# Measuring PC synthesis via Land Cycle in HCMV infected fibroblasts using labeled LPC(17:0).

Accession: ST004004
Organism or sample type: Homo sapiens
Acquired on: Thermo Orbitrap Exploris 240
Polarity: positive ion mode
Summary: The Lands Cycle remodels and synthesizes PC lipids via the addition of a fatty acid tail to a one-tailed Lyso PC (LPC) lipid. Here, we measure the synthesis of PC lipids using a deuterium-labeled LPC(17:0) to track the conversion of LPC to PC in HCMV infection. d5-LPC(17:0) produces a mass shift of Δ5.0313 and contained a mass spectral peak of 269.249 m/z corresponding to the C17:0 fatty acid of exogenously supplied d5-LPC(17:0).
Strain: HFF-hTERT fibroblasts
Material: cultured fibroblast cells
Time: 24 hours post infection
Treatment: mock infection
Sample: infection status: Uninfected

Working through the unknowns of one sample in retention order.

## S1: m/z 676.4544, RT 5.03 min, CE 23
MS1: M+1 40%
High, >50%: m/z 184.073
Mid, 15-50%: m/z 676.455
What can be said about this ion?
Tentative composition C35H67NO9P+.
Assigned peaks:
- m/z 676.455 C35H67NO9P+ precursor
- m/z 184.073 C5H15NO4P+

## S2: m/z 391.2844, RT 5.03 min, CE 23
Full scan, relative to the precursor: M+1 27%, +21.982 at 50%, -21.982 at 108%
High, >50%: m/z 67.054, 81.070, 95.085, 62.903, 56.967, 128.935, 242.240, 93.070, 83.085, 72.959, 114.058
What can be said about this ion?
Tentative composition C24H39O4+.
Assigned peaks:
- m/z 95.085 C7H11+
- m/z 93.070 C7H9+
- m/z 83.085 C6H11+
- m/z 81.070 C6H9+
- m/z 67.054 C5H7+

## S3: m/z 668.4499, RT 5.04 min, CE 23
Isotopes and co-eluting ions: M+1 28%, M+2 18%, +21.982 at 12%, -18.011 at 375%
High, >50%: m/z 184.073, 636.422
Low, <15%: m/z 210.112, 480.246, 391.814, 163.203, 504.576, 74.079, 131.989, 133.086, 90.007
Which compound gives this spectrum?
Tentative composition C33H67NO10P+. Another ion of the same compound would help confirm this.
Assigned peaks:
- m/z 636.422 C32H63NO9P+ (CH4O lost)
- m/z 210.112 C11H16NO3+
- m/z 184.073 C5H15NO4P+
- m/z 133.086 C6H13O3+

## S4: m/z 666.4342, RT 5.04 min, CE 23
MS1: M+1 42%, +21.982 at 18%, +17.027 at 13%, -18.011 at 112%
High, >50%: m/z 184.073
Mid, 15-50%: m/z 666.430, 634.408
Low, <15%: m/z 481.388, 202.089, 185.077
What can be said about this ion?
Ion C33H65NO10P+, likely [M+H]+ of C33H64NO10P; structure open. Likely class: Glycerophospholipids.
Assigned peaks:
- m/z 666.430 C33H65NO10P+ precursor
- m/z 634.408 C32H61NO9P+ (CH4O lost)
- m/z 481.388 C29H53O5+ (C4H12NO5P lost)
- m/z 184.073 C5H15NO4P+

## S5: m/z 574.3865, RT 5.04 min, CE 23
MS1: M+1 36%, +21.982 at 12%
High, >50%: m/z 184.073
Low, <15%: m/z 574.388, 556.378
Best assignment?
Tentative composition C30H57NO7P+. Likely class: Glycerophospholipids.
Assigned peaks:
- m/z 574.388 C30H57NO7P+ precursor
- m/z 184.073 C5H15NO4P+

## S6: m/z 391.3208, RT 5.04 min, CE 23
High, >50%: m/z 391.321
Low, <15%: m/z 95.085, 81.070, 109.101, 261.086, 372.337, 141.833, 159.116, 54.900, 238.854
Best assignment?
Tentative composition C25H43O3+. The spectrum may be mixed.
Chance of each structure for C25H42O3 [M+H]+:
- CC(C)CC(C)C1CCC2C3CC(=O)C4CC(O)C(O)CC4(C)C3CCC12C, p=21%
- CCC1C(=O)C2C3CCC(C(C)CCO)C3(C)CCC2C2(C)CCC(O)CC12, p=6%
- CCCCC(C)C1CCC2C3CC(=O)C4CC(O)C(O)CC4(C)C3CCC12C, p=3%
- not listed, p=70%
Assigned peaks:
- m/z 391.321 C25H43O3+ precursor
- m/z 159.116 C12H15+
- m/z 109.101 C8H13+
- m/z 95.085 C7H11+
- m/z 81.070 C6H9+

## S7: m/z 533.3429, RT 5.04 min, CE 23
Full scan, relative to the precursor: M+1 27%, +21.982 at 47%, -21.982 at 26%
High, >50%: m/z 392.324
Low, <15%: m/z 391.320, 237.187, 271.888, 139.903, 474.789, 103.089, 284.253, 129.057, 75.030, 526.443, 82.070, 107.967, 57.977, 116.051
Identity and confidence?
Tentative composition C27H51NO7P+. The selected precursor is its M+1 isotope peak.

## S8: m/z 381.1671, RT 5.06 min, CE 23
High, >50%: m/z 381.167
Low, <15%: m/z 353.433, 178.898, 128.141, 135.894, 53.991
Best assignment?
Tentative composition C21H26NaO5+. Another ion of the same compound would help confirm this. The spectrum may be mixed.

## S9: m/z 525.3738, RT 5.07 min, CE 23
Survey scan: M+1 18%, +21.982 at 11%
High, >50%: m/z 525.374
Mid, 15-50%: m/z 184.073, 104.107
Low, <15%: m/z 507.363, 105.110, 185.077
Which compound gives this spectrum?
Ion formula C26H55NO7P+; adduct and structure open. Likely class: Glycerophospholipids. The selected precursor is its M+1 isotope peak.

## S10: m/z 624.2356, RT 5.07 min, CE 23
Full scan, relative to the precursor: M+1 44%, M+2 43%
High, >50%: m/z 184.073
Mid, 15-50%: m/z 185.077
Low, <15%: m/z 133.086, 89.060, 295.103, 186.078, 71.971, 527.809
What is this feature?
No confident formula. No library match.

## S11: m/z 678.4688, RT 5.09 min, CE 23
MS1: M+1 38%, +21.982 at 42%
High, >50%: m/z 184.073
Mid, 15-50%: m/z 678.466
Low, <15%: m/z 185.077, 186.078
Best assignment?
Likely the lipid PC 27:1;O (C35H68NO9P, [M+H]+).
Assigned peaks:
- m/z 678.466 C35H69NO9P+ precursor
- m/z 184.073 C5H15NO4P+

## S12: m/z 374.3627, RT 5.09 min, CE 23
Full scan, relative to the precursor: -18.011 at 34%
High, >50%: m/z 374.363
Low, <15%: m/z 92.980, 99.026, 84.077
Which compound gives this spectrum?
Tentative composition C22H48NO3+. This scan alone may not settle the call.

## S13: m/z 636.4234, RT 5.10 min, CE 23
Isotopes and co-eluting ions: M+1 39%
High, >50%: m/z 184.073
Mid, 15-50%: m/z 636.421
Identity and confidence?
Tentative composition C32H63NO9P+. This scan alone may not settle the call.
Assigned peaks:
- m/z 636.421 C32H63NO9P+ precursor
- m/z 184.073 C5H15NO4P+

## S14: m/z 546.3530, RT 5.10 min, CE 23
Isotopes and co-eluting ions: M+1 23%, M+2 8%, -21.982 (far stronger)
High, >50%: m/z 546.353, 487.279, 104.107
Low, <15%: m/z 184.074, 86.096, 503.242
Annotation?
A weak lead: LPC 18:0, C26H54NO7P, [M+Na]+.
Assigned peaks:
- m/z 546.353 C26H54NNaO7P+ precursor
- m/z 487.279 C23H45NaO7P+ (C3H9N lost)
- m/z 104.107 C5H14NO+
- m/z 86.096 C5H12N+

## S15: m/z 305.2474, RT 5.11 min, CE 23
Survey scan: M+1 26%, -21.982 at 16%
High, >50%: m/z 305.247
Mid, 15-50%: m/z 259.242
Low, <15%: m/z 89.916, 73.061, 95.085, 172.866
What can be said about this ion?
Ion C20H33O2+, likely [M+H]+ of C20H32O2; structure open. Likely class: Prenol lipids.
Chance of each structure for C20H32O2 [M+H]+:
- 8-Abietenic acid, CC(C)C1CCC2=C(CCC3C(C)(C(=O)O)CCCC23C)C1, p=27%
- 8(14)-Abietenic acid, CC(C)C1C=C2CCC3C(C)(C(=O)O)CCCC3(C)C2CC1, p=12%
- CCC1(C)CCC2(C)C(CCC3C4(C)CCCC32OC4=O)C1, p=10%
- not listed, p=51%
Assigned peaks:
- m/z 305.247 C20H33O2+ precursor
- m/z 259.242 C19H31+ (CH2O2 lost)
- m/z 95.085 C7H11+

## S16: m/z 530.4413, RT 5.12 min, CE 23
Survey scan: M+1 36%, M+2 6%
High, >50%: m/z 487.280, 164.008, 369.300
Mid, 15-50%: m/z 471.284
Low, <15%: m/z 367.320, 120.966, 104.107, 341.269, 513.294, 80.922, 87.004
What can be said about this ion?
Ion formula C30H60NO6+; adduct and structure open. Some main peaks are unassigned, so the spectrum may be mixed.

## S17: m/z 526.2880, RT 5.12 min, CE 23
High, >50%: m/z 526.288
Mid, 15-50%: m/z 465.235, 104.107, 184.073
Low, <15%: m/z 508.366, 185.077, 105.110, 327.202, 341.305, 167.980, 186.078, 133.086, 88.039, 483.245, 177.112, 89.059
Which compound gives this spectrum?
No confident formula. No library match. The spectrum may be mixed.

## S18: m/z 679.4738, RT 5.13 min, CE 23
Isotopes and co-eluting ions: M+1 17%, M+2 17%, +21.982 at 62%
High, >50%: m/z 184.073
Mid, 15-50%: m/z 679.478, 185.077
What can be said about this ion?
A weak lead: PC 27:1;O, C35H68NO9P, [M+H]+. The selected precursor is its M+1 isotope peak.

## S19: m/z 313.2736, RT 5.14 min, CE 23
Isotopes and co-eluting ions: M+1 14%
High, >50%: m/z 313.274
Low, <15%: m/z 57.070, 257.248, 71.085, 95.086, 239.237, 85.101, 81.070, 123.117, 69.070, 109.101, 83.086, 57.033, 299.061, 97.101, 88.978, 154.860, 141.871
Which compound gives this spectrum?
Likely the lipid MG 16:0 (C19H38O4, [M+H-H2O]+).
Assigned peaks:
- m/z 313.274 C19H37O3+ precursor
- m/z 257.248 C16H33O2+ (C3H4O lost)
- m/z 239.237 C16H31O+ (C3H6O2 lost)
- m/z 123.117 C9H15+ (C10H22O3 lost)
- m/z 109.101 C8H13+
- m/z 97.101 C7H13+
- m/z 95.086 C7H11+
- m/z 85.101 C6H13+
- m/z 83.086 C6H11+
- m/z 81.070 C6H9+
- m/z 71.085 C5H11+
- m/z 69.070 C5H9+
- m/z 57.070 C4H9+
- m/z 57.033 C3H5O+

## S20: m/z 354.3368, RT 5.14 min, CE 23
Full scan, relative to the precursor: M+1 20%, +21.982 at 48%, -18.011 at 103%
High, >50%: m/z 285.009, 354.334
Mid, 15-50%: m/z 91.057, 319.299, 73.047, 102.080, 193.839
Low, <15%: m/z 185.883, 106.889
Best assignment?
Reads as siloxane background ion.

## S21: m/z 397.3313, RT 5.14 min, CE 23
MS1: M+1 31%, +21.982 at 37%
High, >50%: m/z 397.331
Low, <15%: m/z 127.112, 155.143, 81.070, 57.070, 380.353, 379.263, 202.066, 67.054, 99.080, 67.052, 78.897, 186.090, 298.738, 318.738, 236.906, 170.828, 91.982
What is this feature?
Tentative composition C24H45O4+.
Assigned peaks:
- m/z 397.331 C24H45O4+ precursor
- m/z 155.143 C10H19O+
- m/z 127.112 C8H15O+
- m/z 99.080 C6H11O+
- m/z 81.070 C6H9+
- m/z 67.054 C5H7+
- m/z 57.070 C4H9+

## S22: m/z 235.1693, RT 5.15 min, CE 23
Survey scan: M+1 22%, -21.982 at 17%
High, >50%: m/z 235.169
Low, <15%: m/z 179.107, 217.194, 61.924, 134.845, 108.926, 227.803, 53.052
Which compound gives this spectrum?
Tentative composition C15H23O2+.

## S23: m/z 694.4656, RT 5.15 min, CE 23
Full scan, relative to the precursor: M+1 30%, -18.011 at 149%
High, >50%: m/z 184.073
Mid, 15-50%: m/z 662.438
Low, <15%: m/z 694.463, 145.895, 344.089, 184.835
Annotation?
Tentative composition C35H69NO10P+.
Assigned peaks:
- m/z 694.463 C35H69NO10P+ precursor
- m/z 662.438 C34H65NO9P+ (CH4O lost)
- m/z 184.073 C5H15NO4P+

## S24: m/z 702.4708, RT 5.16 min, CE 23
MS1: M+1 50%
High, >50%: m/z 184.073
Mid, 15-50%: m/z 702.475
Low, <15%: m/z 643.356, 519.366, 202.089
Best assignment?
A weak lead: PS 31:1, C37H70NO10P, [M+H-H2O]+. This scan alone may not settle the call.
Assigned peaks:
- m/z 702.475 C37H69NO9P+ precursor
- m/z 519.366 C31H51O6+ (C6H18NO3P lost)
- m/z 184.073 C5H15NO4P+

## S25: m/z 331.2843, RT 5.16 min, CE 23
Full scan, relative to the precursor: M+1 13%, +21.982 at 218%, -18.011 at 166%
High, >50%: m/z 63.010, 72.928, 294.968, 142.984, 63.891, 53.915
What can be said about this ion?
Tentative composition C19H39O4+. This scan alone may not settle the call. Some main peaks are unassigned, so the spectrum may be mixed.
